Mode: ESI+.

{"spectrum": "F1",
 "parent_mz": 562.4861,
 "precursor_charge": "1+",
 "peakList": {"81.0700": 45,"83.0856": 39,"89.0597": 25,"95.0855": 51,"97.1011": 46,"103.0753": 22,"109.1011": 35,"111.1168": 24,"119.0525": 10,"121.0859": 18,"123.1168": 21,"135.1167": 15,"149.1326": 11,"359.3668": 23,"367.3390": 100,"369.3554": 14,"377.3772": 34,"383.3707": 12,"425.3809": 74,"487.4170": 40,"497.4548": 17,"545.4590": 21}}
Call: Mass differences fit NH3 to 545.4590. Fragments with one fitting formula: 149.1326 C11H17+, 135.1167 C10H15+, 123.1168 C9H15+, 121.0859 C5H13O3+, 111.1168 C8H15+, 109.1011 C8H13+, 103.0753 C5H11O2+, 97.1011 C7H13+, 95.0855 C7H11+, 89.0597 C4H9O2+, 83.0856 C6H11+, 81.0700 C6H9+. Ranked ion formulas (unconfirmed): C32H68NO4S+ (score 0.10, explains 74%). Elutes at 11.0 min.

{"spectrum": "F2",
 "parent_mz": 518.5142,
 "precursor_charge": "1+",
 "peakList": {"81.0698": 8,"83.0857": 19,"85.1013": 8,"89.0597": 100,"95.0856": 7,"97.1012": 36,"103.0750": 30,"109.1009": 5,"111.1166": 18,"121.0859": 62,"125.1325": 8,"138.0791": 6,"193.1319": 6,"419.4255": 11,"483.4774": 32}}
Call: Ion formula probably C31H68NO4+. Another ion of the same compound would help confirm this. Elutes at 11.5 min.
Peaks: 81.0698 C6H9+; 83.0857 C6H11+; 85.1013 C6H13+; 95.0856 C7H11+; 97.1012 C7H13+; 103.0750 C5H11O2+; 109.1009 C8H13+; 111.1166 C8H15+; 121.0859 C5H13O3+; 125.1325 C9H17+; 419.4255 C29H55O+; 483.4774 C31H63O3+

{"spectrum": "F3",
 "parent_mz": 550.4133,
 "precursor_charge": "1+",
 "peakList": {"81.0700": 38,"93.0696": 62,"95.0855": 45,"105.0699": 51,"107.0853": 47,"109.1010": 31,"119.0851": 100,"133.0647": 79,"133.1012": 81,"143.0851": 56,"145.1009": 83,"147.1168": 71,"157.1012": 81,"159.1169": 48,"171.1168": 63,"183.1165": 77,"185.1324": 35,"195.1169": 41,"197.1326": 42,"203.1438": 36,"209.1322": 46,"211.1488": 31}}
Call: Fragments with one fitting formula: 171.1168 C13H15+, 159.1169 C12H15+, 157.1012 C12H13+, 147.1168 C11H15+, 145.1009 C11H13+, 143.0851 C11H11+, 133.1012 C10H13+, 119.0851 C9H11+, 109.1010 C8H13+, 107.0853 C8H11+, 105.0699 C8H9+, 95.0855 C7H11+, 93.0696 C7H9+, 81.0700 C6H9+. Ranked ion formulas (unconfirmed): C29H60NO6S+ (score 0.23, explains 96%). Elutes at 11.0 min.

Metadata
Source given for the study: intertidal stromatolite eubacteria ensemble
Acquired on: Q Exactive
Preparation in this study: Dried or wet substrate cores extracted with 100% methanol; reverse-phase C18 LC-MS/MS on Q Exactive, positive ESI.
Material: stromatolite substrate core
Extract: methanol (100%)
Core depth: top
Method: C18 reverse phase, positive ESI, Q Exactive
Time: day 2
Setting: Lower of pool
Title: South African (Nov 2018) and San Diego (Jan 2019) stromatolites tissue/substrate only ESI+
